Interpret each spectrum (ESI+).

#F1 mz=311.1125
# strong (over 30%)
74.0970, 126.0551, 138.0912, 149.0969 [C10H13O+], 154.0501, 201.0900, 238.1083, 247.0950, 294.1325
# medium (10 to 30%)
219.0999
-> Ion C15H19O7+, likely [M+H]+ of C15H18O7; structure open. (p = 0.82). Observed at 2.7 min.

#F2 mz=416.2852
# strong (over 30%)
74.0970, 89.0602 [C4H9O2+]
# medium (10 to 30%)
133.0862 [C6H13O3+], 218.9054
# weak (up to 10%)
57.0704 [C4H9+], 177.1118 [C8H17O4+], 289.1056, 335.1105, 343.2213, 363.1052
-> Best ion formula, uncertain: C18H42NO9+. (p = 0.50). Observed at 2.9 min.

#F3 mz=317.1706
# strong (over 30%)
83.0860 [C6H11+], 100.0397 [C4H6NO2+], 182.1176 [C10H16NO2+], 281.1495 [C14H21N2O4+]
# medium (10 to 30%)
55.0550 [C4H7+], 74.0970 [C4H12N+], 100.1126 [C6H14N+], 199.1440 [C10H19N2O2+], 200.1280 [C10H18NO3+], 299.1610 [C14H23N2O5+]
-> [M+H]+ of C14H24N2O6; best candidate, uncertain: O=C(O)CCC(=O)NCCCCCCNC(=O)CCC(=O)O. (p = 0.53). Observed at 2.7 min.
Ranked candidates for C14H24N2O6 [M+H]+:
  O=C(O)CCC(=O)NCCCCCCNC(=O)CCC(=O)O (0.53)
  none of these (0.47)

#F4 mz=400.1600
# strong (over 30%)
74.0970 [C4H12N+]
# weak (up to 10%)
57.0705 [C4H9+], 273.1125, 301.1075 [C17H17O5+], 319.1170, 337.1288, 347.1100, 347.1520, 365.1226, 383.1344 [C18H23O9+]
-> Best ion formula, uncertain: C18H26NO9+. (p = 0.73). Observed at 2.8 min.

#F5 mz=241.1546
# strong (over 30%)
79.0548 [C6H7+], 97.0652 [C6H9O+], 100.0761 [C5H10NO+], 114.0916 [C6H12NO+], 128.0708 [C6H10NO2+], 196.1332 [C11H18NO2+], 224.1279 [C12H18NO3+], 241.1546 [C12H21N2O3+ (precursor)]
# medium (10 to 30%)
96.0812 [C6H10N+], 111.0445 [C6H7O2+]
-> Ion C12H21N2O3+, likely [M+H]+ of C12H20N2O3; structure open. (p = 0.81). Observed at 2.6 min.

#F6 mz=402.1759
# strong (over 30%)
74.0970
# medium (10 to 30%)
89.0601 [C4H9O2+]
# weak (up to 10%)
57.0706 [C4H9+], 103.0393 [C4H7O3+], 133.0863 [C6H13O3+], 275.0924 [C15H15O5+], 303.1213, 321.0967 [C16H17O7+], 321.1335 [C17H21O6+], 349.1293 [C18H21O7+]
-> Best ion formula, uncertain: C18H28NO9+. A better scan would help confirm this. (p = 0.78). Observed at 2.8 min.

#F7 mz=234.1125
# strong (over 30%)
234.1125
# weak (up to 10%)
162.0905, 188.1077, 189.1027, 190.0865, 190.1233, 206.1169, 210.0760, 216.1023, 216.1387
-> Ion formula C13H16NO3+; adduct and structure open. Observed at 2.8 min.

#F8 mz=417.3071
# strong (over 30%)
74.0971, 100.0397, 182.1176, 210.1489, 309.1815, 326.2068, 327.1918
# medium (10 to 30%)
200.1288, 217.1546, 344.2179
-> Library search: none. Candidate ion formulas, none certain: C20H41N4O5+ (68% of fragment height). By mass alone: 100.0397 C4H6NO2+, 74.0971 C4H12N+. Observed at 2.7 min.

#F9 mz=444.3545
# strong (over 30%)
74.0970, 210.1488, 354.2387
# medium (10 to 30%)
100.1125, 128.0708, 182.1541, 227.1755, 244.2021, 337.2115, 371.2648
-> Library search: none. No confident formula. By mass alone: 128.0708 C6H10NO2+, 100.1125 C6H14N+, 74.0970 C4H12N+. Observed at 2.8 min.

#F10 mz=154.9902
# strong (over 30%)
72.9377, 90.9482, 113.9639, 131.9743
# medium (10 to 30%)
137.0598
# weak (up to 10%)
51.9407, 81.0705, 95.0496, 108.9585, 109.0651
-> Likely inorganic or metal-containing ion. (p = 0.80). Observed at 2.8 min.

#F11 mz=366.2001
# strong (over 30%)
266.1837 [C12H25N3NaO2+]
# medium (10 to 30%)
74.0970 [C4H12N+], 366.1954
-> Ion C16H29N3NaO5+, likely [M+Na]+ of C16H29N3O5; structure open. (p = 0.81). Observed at 2.7 min.

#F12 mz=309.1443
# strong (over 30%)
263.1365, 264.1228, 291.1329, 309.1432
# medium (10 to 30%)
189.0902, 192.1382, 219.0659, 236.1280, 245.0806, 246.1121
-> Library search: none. No confident formula. Precursor loses CH3NO to 264.1228. Observed at 2.8 min.

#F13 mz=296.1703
# strong (over 30%)
87.0446 [C4H7O2+], 89.0602 [C4H9O2+], 103.0394 [C4H7O3+], 278.1022
# medium (10 to 30%)
74.0968, 131.0705 [C6H11O3+], 133.0856 [C6H13O3+], 175.0955, 232.0968, 250.1072
-> Best ion formula, uncertain: C12H26NO7+. A better scan would help confirm this. (p = 0.90). Observed at 2.9 min.

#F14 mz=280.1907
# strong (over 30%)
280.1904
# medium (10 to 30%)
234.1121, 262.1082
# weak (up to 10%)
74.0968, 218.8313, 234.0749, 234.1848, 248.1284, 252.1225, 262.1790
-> Ion C16H26NO3+, likely [M+H]+ of C16H25NO3; structure open. Observed at 2.8 min.

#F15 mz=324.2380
# strong (over 30%)
74.0970 [C4H12N+]
# weak (up to 10%)
57.0705 [C4H9+], 204.1026, 218.1766 [C11H24NO3+], 218.2022, 260.1277, 288.1228, 303.3200, 306.0966, 306.1292
-> Best ion formula, uncertain: C15H34NO6+. (p = 0.67). Observed at 2.7 min.

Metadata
Source given for the study: environmental samples
Instrument: Q Exactive
Material: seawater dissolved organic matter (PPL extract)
Method: LC-MS/MS positive mode, Q Exactive
Setting: shipboard incubation experiment
Dataset: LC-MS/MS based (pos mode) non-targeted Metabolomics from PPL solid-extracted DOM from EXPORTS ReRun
